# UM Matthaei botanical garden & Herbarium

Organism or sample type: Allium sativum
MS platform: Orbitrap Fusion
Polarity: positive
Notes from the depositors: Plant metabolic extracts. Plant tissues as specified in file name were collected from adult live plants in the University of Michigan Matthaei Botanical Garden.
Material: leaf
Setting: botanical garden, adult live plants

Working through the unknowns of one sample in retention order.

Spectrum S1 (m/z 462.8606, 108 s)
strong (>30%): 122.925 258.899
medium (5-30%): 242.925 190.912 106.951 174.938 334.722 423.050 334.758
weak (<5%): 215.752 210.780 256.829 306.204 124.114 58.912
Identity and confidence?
Likely inorganic or metal-containing ion. Confidence 0.80.

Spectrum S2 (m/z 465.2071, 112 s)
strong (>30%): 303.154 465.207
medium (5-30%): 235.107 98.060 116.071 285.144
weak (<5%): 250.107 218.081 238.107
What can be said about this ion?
Tentatively COC1=C(NC(CCC(N)=O)COC2OC(CO)C(O)C(O)C2O)CC(O)(CO)CC1=O or a related isomer (C19H32N2O11, [M+H]+). Confidence 0.51.
Structure candidates for C19H32N2O11 [M+H]+, most likely first: COC1=C(NC(CCC(N)=O)COC2OC(CO)C(O)C(O)C2O)CC(O)(CO)CC1=O 0.38 | COC1=C(NC(CCC(N)=O)COC2C(CO)OC(O)C(O)C2O)CC(O)(CO)CC1=O 0.18 | COC1=C(NC(CO)CCC(N)=O)CC(CO)(OC2C(CO)OC(O)C(O)C2O)CC1=O 0.03 | something else 0.41
Assigned peaks: 465.207: precursor | 303.154: C13H23N2O6+ loss of C6H10O5 | 285.144: C13H21N2O5+ loss of C6H12O6 | 250.107: C13H16NO4+ | 235.107: C12H15N2O3+ | 116.071: C5H10NO2+ | 98.060: C5H8NO+

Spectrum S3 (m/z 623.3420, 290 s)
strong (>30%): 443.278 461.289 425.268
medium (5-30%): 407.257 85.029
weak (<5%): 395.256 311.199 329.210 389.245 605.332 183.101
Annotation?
Ion C33H51O11+, likely [M+H]+ of C33H50O11; structure open. Class: Steroids and steroid derivatives. Confidence 0.85.
Assigned peaks: 461.289: C27H41O6+ loss of C6H10O5 | 443.278: C27H39O5+ loss of C6H12O6 | 425.268: C27H37O4+ loss of C6H14O7 | 85.029: C4H5O2+

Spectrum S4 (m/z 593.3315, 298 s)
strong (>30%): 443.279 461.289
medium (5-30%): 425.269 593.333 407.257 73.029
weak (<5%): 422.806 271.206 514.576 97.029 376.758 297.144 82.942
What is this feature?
Ion C32H49O10+, likely [M+H]+ of C32H48O10; structure open. Confidence 0.71.
Assigned peaks: 593.333: precursor | 461.289: C27H41O6+ loss of C5H8O4 | 443.279: C27H39O5+ loss of C5H10O5 | 425.269: C27H37O4+ loss of C5H12O6 | 73.029: C3H5O2+

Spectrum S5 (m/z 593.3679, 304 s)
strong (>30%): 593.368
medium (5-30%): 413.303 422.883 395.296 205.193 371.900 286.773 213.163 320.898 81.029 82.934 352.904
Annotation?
Tentative composition C33H53O9+.

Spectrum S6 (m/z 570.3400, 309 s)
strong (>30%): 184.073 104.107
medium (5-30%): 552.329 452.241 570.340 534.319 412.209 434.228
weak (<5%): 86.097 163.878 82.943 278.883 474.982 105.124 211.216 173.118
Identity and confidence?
Tentatively the lipid LPC 18:1;O3 (C26H52NO10P, [M+H]+). Confidence 0.94.
Assigned peaks: 570.340: precursor | 552.329: C26H51NO9P+ loss of H2O | 534.319: C26H49NO8P+ loss of 2 H2O | 452.241: C20H39NO8P+ loss of C6H14O2 | 412.209: C17H35NO8P+ loss of C9H18O2 | 184.073: C5H15NO4P+ | 104.107: C5H14NO+ | 86.097: C5H12N+

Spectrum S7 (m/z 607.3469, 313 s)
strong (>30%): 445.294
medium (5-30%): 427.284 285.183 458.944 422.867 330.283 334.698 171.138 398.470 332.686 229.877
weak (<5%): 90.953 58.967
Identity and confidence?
Tentative composition C33H51O10+. Confidence 0.50.
Assigned peaks: 445.294: C27H41O5+ loss of C6H10O5 | 427.284: C27H39O4+ loss of C6H12O6 | 171.138: C10H19O2+

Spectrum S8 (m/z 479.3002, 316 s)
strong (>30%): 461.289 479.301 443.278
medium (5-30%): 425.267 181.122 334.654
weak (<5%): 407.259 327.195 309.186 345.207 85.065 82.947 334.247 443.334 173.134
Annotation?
Ion C27H43O7+, likely [M+H]+ of C27H42O7; structure open. Confidence 0.71.
Assigned peaks: 479.301: precursor | 461.289: C27H41O6+ loss of H2O | 443.278: C27H39O5+ loss of 2 H2O | 425.267: C27H37O4+ loss of 3 H2O | 407.259: C27H35O3+ loss of H8O4 | 181.122: C11H17O2+

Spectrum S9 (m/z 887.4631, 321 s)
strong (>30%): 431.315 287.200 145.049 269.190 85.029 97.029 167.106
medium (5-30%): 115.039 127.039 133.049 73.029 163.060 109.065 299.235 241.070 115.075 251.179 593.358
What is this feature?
Ion C44H71O18+, likely [M+H]+ of C44H70O18; structure open. Class: Steroids and steroid derivatives. Confidence 0.89.
Assigned peaks: 431.315: C27H43O4+ | 287.200: C19H27O2+ | 269.190: C19H25O+ | 251.179: C19H23+ | 241.070: C11H13O6+ | 167.106: C10H15O2+ | 163.060: C6H11O5+ | 145.049: C6H9O4+ | 133.049: C5H9O4+ | 127.039: C6H7O3+ | 115.075: C6H11O2+ | 115.039: C5H7O3+ | 109.065: C7H9O+ | 97.029: C5H5O2+ | 85.029: C4H5O2+ | 73.029: C3H5O2+

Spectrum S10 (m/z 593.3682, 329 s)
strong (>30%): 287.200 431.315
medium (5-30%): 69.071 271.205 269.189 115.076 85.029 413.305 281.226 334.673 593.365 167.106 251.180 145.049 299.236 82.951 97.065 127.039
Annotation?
Ion C33H53O9+, likely [M+H]+ of C33H52O9; structure open. Class: Steroids and steroid derivatives. Confidence 0.73.
Assigned peaks: 593.365: precursor | 431.315: C27H43O4+ loss of C6H10O5 | 413.305: C27H41O3+ loss of C6H12O6 | 299.236: C21H31O+ | 287.200: C19H27O2+ | 281.226: C21H29+ | 271.205: C19H27O+ | 269.189: C19H25O+ | 251.180: C19H23+ | 145.049: C6H9O4+ | 127.039: C6H7O3+ | 115.076: C6H11O2+ | 97.065: C6H9O+ | 85.029: C4H5O2+ | 69.071: C5H9+

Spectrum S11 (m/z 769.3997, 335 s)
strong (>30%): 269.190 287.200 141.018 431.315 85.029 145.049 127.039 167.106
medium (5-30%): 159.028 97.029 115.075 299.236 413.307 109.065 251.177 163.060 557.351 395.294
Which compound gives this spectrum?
Ion C39H61O15+, likely [M+H]+ of C39H60O15; structure open. Class: Steroids and steroid derivatives. Confidence 0.85.
Assigned peaks: 557.351: C26H53O12+ | 431.315: C27H43O4+ | 413.307: C27H41O3+ | 395.294: C27H39O2+ | 299.236: C21H31O+ | 287.200: C19H27O2+ | 269.190: C19H25O+ | 167.106: C10H15O2+ | 163.060: C6H11O5+ | 159.028: C6H7O5+ | 145.049: C6H9O4+ | 141.018: C6H5O4+ | 127.039: C6H7O3+ | 115.075: C6H11O2+ | 109.065: C7H9O+ | 97.029: C5H5O2+ | 85.029: C4H5O2+

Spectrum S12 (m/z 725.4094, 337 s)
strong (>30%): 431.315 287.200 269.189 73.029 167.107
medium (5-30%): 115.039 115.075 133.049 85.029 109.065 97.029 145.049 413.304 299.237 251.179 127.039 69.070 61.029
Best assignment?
Ion C38H61O13+, likely [M+H]+ of C38H60O13; structure open. Class: Steroids and steroid derivatives. Confidence 0.90.
Assigned peaks: 431.315: C27H43O4+ | 413.304: C27H41O3+ | 299.237: C21H31O+ | 287.200: C19H27O2+ | 269.189: C19H25O+ | 251.179: C19H23+ | 167.107: C10H15O2+ | 145.049: C6H9O4+ | 133.049: C5H9O4+ | 127.039: C6H7O3+ | 115.075: C6H11O2+ | 115.039: C5H7O3+ | 109.065: C7H9O+ | 97.029: C5H5O2+ | 85.029: C4H5O2+ | 73.029: C3H5O2+ | 69.070: C5H9+ | 61.029: C2H5O2+

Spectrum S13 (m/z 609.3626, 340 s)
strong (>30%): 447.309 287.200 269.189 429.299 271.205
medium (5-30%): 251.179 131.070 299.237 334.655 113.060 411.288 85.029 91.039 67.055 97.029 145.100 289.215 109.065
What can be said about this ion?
Ion C33H53O10+, likely [M+H]+ of C33H52O10; structure open. Class: Steroids and steroid derivatives. Confidence 0.85.
Assigned peaks: 447.309: C27H43O5+ loss of C6H10O5 | 429.299: C27H41O4+ loss of C6H12O6 | 411.288: C27H39O3+ loss of C6H14O7 | 299.237: C21H31O+ | 289.215: C19H29O2+ | 287.200: C19H27O2+ | 271.205: C19H27O+ | 269.189: C19H25O+ | 251.179: C19H23+ | 145.100: C11H13+ | 131.070: C6H11O3+ | 113.060: C6H9O2+ | 109.065: C7H9O+ | 97.029: C5H5O2+ | 91.039: C3H7O3+ | 85.029: C4H5O2+ | 67.055: C5H7+

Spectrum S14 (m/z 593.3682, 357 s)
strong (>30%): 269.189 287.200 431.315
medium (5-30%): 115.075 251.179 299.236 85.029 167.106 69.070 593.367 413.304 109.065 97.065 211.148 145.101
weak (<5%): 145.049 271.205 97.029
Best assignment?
Ion C33H53O9+, likely [M+H]+ of C33H52O9; structure open. Class: Steroids and steroid derivatives. Confidence 0.74.
Assigned peaks: 593.367: precursor | 431.315: C27H43O4+ loss of C6H10O5 | 413.304: C27H41O3+ loss of C6H12O6 | 299.236: C21H31O+ | 287.200: C19H27O2+ | 271.205: C19H27O+ | 269.189: C19H25O+ | 251.179: C19H23+ | 211.148: C16H19+ | 167.106: C10H15O2+ | 145.101: C11H13+ | 145.049: C6H9O4+ | 115.075: C6H11O2+ | 109.065: C7H9O+ | 97.065: C6H9O+ | 97.029: C5H5O2+ | 85.029: C4H5O2+ | 69.070: C5H9+

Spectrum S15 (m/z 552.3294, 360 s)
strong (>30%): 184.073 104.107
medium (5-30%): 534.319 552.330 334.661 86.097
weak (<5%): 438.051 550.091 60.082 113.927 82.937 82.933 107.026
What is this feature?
Tentatively the lipid LPC 18:2;O2 (C26H50NO9P, [M+H]+). Confidence 0.90.
Assigned peaks: 552.330: precursor | 534.319: C26H49NO8P+ loss of H2O | 184.073: C5H15NO4P+ | 104.107: C5H14NO+ | 86.097: C5H12N+

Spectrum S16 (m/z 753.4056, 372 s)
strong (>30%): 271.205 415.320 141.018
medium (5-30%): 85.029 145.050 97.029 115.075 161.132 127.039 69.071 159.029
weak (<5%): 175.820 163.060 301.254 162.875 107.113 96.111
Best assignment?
Ion C39H61O14+, likely [M+H]+ of C39H60O14; structure open. Confidence 0.84.
Assigned peaks: 415.320: C27H43O3+ | 301.254: C21H33O+ | 271.205: C19H27O+ | 163.060: C6H11O5+ | 161.132: C12H17+ | 159.029: C6H7O5+ | 145.050: C6H9O4+ | 141.018: C6H5O4+ | 127.039: C6H7O3+ | 115.075: C6H11O2+ | 97.029: C5H5O2+ | 85.029: C4H5O2+ | 69.071: C5H9+

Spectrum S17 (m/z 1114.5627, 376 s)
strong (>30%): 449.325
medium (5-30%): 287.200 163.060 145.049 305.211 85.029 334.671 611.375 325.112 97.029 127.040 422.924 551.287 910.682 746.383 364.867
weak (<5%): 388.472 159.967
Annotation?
Tentatively CC1CCC2(OC1)OC1CC3C4CC(O)C5CC(OC6OC(CO)C(OC7OC(CO)C(O)C(OC8OC(CO)C(O)C(O)C8O)C7OC7OC(CO)C(O)C(O)C7O)C(O)C6O)C(O)CC5(C)C4CCC3(C)C1C2C or a related isomer (C51H84O25, [M+NH4]+). Class: Steroids and steroid derivatives. Confidence 0.50.
Structure candidates for C51H84O25 [M+NH4]+, most likely first: CC1CCC2(OC1)OC1C(O)C3C4CCC5CC(OC6OC(CO)C(OC7OC(CO)C(O)C(O)C7OC7OC(CO)C(O)C(OC8OC(CO)C(O)C(O)C8O)C7O)C(O)C6O)C(O)CC5(C)C4CCC3(C)C1C2C 0.30 | CC1CCC2(OC1)OC1CC3C4CC(O)C5CC(OC6OC(CO)C(OC7OC(CO)C(O)C(OC8OC(CO)C(O)C(O)C8O)C7OC7OC(CO)C(O)C(O)C7O)C(O)C6O)C(O)CC5(C)C4CCC3(C)C1C2C 0.22 | CC1CCC2(OC1)OC1CC3(O)C4CCC5CC(OC6OC(CO)C(OC7OC(CO)C(O)C(OC8OC(CO)C(O)C(O)C8O)C7OC7OC(CO)C(O)C(O)C7O)C(O)C6O)C(O)CC5(C)C4CCC3(C)C1C2C 0.04 | something else 0.44
Assigned peaks: 746.383: C32H60NO18+ | 449.325: C27H45O5+ | 325.112: C12H21O10+ | 305.211: C19H29O3+ | 287.200: C19H27O2+ | 163.060: C6H11O5+ | 145.049: C6H9O4+ | 127.040: C6H7O3+ | 97.029: C5H5O2+ | 85.029: C4H5O2+

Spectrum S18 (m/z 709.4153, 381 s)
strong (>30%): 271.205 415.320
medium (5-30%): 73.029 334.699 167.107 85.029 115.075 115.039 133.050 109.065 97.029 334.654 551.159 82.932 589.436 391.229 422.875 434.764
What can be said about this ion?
Tentatively CC1CCC2(OC1)OC1CC3C4CC=C5CC(OC6OC(CO)C(O)C(O)C6OC6OCC(O)C(O)C6O)CCC5(C)C4CCC3(C)C1C2C or a related isomer (C38H60O12, [M+H]+). Confidence 0.52.
Structure candidates for C38H60O12 [M+H]+, most likely first: Sprengerinin A, CC1CCC2(OC1)OC1CC3C4CC=C5CC(OC6OC(CO)C(OC7OCC(O)C(O)C7O)C(O)C6O)CCC5(C)C4CCC3(C)C1C2C 0.10 | CC1CCC2(OC1)OC1CC3C4CC=C5CC(OC6OC(COC7OCC(O)C(O)C7O)C(O)C(O)C6O)CCC5(C)C4CCC3(C)C1C2C 0.10 | CC1CCC2(OC1)OC1CC3C4CC=C5CC(OC6OC(CO)C(O)C(O)C6OC6OCC(O)C(O)C6O)CCC5(C)C4CCC3(C)C1C2C 0.06 | something else 0.74
Assigned peaks: 415.320: C27H43O3+ | 271.205: C19H27O+ | 167.107: C10H15O2+ | 133.050: C5H9O4+ | 115.075: C6H11O2+ | 115.039: C5H7O3+ | 109.065: C7H9O+ | 97.029: C5H5O2+ | 85.029: C4H5O2+ | 73.029: C3H5O2+

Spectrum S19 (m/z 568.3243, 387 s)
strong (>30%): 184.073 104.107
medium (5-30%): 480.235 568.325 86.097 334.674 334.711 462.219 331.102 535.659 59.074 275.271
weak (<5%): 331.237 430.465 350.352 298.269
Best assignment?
Tentatively the lipid PC 18:1;O2 (C26H50NO10P, [M+H]+). Confidence 0.80.
Assigned peaks: 568.325: precursor | 480.235: C21H39NO9P+ loss of C5H12O | 184.073: C5H15NO4P+ | 104.107: C5H14NO+ | 86.097: C5H12N+

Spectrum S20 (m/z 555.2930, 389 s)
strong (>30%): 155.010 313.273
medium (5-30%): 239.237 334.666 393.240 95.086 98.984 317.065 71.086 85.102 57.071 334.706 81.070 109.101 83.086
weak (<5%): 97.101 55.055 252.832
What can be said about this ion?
Probably LPI 16:0, C25H49O12P, as [M+H-H2O]+. Confidence 0.71.
Assigned peaks: 393.240: C19H38O6P+ loss of C6H10O5 | 317.065: C9H18O10P+ | 313.273: C19H37O3+ | 239.237: C16H31O+ | 155.010: C3H8O5P+ | 109.101: C8H13+ | 98.984: H4O4P+ | 97.101: C7H13+ | 95.086: C7H11+ | 85.102: C6H13+ | 83.086: C6H11+ | 81.070: C6H9+ | 71.086: C5H11+ | 57.071: C4H9+

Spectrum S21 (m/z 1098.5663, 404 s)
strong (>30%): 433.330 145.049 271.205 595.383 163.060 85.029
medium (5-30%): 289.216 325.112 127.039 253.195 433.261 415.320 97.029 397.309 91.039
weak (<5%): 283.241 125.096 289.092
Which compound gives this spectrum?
Ion C51H86NO24+, likely [M+NH4]+ of C51H82O24; structure open. The selected precursor is its M+2 isotope peak. Confidence 0.71.

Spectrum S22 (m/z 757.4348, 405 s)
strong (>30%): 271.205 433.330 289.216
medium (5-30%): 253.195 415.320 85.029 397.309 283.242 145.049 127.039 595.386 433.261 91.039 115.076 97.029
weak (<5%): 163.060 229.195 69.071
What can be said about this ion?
Ion C39H65O14+, likely [M+H]+ of C39H64O14; structure open. Class: Steroids and steroid derivatives. Confidence 0.88.
Assigned peaks: 595.386: C33H55O9+ loss of C6H10O5 | 433.330: C27H45O4+ | 433.261: C25H37O6+ | 415.320: C27H43O3+ | 397.309: C27H41O2+ | 289.216: C19H29O2+ | 283.242: C21H31+ | 271.205: C19H27O+ | 253.195: C19H25+ | 229.195: C17H25+ | 163.060: C6H11O5+ | 145.049: C6H9O4+ | 127.039: C6H7O3+ | 115.076: C6H11O2+ | 97.029: C5H5O2+ | 91.039: C3H7O3+ | 85.029: C4H5O2+

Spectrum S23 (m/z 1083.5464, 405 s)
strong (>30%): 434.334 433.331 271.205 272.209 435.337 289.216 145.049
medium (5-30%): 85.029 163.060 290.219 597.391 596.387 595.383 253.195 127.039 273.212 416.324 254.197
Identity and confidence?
Ion C51H85O24+, likely [M+H-H2O]+ of C51H86O25; structure open. Class: Steroids and steroid derivatives. The selected precursor is its M+2 isotope peak. Confidence 0.75.

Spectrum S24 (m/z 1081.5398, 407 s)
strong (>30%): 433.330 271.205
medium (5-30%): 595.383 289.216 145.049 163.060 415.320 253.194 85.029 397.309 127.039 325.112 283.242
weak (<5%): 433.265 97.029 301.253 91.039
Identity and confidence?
Tentatively CC(CCC1(O)OC2CC3C4CCC5CC(OC6OC(CO)C(OC7OC(CO)C(O)C(O)C7OC7OC(CO)C(O)C(O)C7O)C(O)C6O)C(O)CC5(C)C4CCC3(C)C2C1C)COC1OC(CO)C(O)C(O)C1O or a related isomer (C51H86O25, [M+H-H2O]+). Class: Steroids and steroid derivatives. Confidence 0.52.
Assigned peaks: 595.383: C33H55O9+ | 433.330: C27H45O4+ | 415.320: C27H43O3+ | 397.309: C27H41O2+ | 325.112: C12H21O10+ | 289.216: C19H29O2+ | 283.242: C21H31+ | 271.205: C19H27O+ | 253.194: C19H25+ | 163.060: C6H11O5+ | 145.049: C6H9O4+ | 127.039: C6H7O3+ | 85.029: C4H5O2+

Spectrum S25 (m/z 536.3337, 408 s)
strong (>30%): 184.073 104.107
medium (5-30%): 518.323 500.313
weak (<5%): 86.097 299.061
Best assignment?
Tentatively the lipid LPC 18:2;O (C26H50NO8P, [M+H]+). Confidence 0.95.
Assigned peaks: 518.323: C26H49NO7P+ loss of H2O | 500.313: C26H47NO6P+ loss of 2 H2O | 184.073: C5H15NO4P+ | 104.107: C5H14NO+
